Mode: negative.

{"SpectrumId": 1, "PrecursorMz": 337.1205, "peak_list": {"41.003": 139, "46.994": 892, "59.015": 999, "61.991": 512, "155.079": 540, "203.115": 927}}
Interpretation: Small ions: 59.015 C2H3O2-, 41.003 C2HO-. The spectrum may be mixed. Retention time: 2.2 min. CE 30.

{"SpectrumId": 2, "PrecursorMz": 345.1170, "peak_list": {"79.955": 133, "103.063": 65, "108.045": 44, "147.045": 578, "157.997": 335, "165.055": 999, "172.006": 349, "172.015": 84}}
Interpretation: Tentatively aucubin, OCC1=CC(O)C2C=COC(OC3OC(CO)C(O)C(O)C3O)C12 or a related isomer (C15H22O9, [M-H]-). The spectrum may be mixed. Retention time: 2.2 min. CE 30.
Ranked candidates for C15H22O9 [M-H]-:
- aucubin, OCC1=CC(O)C2C=COC(OC3OC(CO)C(O)C(O)C3O)C12: 0.45
- something else: 0.55
Peak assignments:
- m/z 147.045 C9H7O2- (C6H14O7 lost)
- m/z 165.055 C9H9O3- (C6H12O6 lost)

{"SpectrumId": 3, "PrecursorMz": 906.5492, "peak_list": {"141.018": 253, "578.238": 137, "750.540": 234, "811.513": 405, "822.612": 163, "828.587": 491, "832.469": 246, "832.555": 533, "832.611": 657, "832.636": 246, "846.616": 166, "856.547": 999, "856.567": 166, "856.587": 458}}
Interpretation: Ion formula probably C47H80F3NO10P-. This ion alone may not settle the call. Retention time: 2.2 min. CE 30.

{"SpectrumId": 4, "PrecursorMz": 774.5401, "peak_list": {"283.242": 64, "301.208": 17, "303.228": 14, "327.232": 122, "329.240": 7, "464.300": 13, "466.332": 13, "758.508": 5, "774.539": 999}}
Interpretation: Tentatively the lipid PE O-40:7 (C45H78NO7P, [M-H]-). Retention time: 2.2 min. CE 30.
Peak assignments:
- m/z 283.242 C21H31-
- m/z 758.508 C44H73NO7P- (CH4 lost)
- m/z 774.539 precursor

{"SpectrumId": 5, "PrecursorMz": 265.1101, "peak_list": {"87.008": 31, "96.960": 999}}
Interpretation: Likely formula C11H22O5S ([M-H]-, ion C11H21O5S-). Class: Organic sulfuric acids and derivatives. This scan alone may not settle the call. The spectrum may be mixed. Retention time: 2.2 min. CE 30.
Ranked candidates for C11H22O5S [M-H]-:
- 3-oxoundecyl hydrogen sulfate, CCCCCCCCC(=O)CCOS(=O)(=O)O: 0.12
- something else: 0.88
Peak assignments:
- m/z 96.960 HO4S- (C11H20O lost)

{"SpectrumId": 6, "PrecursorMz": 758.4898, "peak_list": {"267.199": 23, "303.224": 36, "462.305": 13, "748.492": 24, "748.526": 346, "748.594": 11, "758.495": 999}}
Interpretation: Ion formula probably C41H74ClNO7P-. This ion alone may not settle the call. Retention time: 2.2 min. CE 30.

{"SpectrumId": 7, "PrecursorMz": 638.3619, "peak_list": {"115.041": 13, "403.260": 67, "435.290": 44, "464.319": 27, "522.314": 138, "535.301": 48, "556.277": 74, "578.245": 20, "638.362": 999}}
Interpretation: Candidate ion formulas, none certain: C30H57NO11P- (score 0.35, explains 92%). Mass differences fit C8H13NO5 to 435.290. Retention time: 2.2 min. CE 30.

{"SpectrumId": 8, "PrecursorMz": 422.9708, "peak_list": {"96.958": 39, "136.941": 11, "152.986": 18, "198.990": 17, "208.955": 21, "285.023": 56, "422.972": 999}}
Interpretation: Likely inorganic or metal-containing ion. This scan alone may not settle the call. Retention time: 2.2 min. CE 30.

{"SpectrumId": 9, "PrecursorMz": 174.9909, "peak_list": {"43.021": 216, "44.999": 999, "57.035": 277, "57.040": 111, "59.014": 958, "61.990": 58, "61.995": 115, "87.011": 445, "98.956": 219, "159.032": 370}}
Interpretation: Small ions: 59.014 C2H3O2-. The spectrum may be mixed. Retention time: 2.1 min. CE 30.

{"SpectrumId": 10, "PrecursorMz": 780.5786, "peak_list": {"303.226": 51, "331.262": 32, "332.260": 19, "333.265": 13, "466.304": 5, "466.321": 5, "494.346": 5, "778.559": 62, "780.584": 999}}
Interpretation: Ion formula probably C45H81NO7P-. Class: Glycerophospholipids. What was isolated is the M+2 isotope of that ion. Retention time: 2.2 min. CE 30.

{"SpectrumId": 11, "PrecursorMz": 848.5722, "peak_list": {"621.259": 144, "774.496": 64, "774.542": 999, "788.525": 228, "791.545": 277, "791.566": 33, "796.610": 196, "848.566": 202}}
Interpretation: Ion formula probably C46H84NNaO9P-. This ion alone may not settle the call. Retention time: 2.2 min. CE 30.
Peak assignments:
- m/z 774.496 C42H74NNaO8P- (C4H10O lost)
- m/z 788.525 C43H76NNaO8P- (C3H8O lost)

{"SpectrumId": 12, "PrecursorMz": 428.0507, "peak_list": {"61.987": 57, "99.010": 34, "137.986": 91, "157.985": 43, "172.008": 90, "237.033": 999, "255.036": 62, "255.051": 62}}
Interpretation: Candidate ion formulas, none certain: C12H19N3O10PS- (score 0.15, explains 96%). Retention time: 2.1 min. CE 30.

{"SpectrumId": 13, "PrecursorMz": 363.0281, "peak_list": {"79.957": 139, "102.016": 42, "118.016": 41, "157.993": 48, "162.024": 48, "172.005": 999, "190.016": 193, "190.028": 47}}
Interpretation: No annotation. Retention time: 2.1 min. CE 30.

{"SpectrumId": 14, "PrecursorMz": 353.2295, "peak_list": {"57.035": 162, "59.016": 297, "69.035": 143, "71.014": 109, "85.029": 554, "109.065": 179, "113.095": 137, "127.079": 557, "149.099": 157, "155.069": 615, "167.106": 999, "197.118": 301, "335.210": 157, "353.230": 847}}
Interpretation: Ion formula probably C20H33O5-. This scan alone may not settle the call. Retention time: 2.2 min. CE 30.
Peak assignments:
- m/z 57.035 C3H5O-
- m/z 69.035 C4H5O-
- m/z 71.014 C3H3O2-
- m/z 85.029 C4H5O2-
- m/z 109.065 C7H9O-
- m/z 167.106 C10H15O2- (C10H18O3 lost)
- m/z 197.118 C11H17O3- (C9H16O2 lost)
- m/z 353.230 precursor

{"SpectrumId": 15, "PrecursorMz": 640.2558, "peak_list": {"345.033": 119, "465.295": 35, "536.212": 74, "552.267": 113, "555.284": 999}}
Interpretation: Candidate ion formulas, none certain: C34H44NO7P2- (score 0.35, explains 100%). Retention time: 2.1 min. CE 30.

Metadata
Organism listed for the study: Galaxea fascicularis, Clavularia inflata
Instrument: ABI Sciex 6600 TripleTOF
Sample: treatment: control (27 °C); time: 72 h; method: HILIC, negative mode; material: whole coral holobiont; chromatography: HILIC; ACQUITY UPLC BEH Amide (100 x 2.1mm,1.7um)
Data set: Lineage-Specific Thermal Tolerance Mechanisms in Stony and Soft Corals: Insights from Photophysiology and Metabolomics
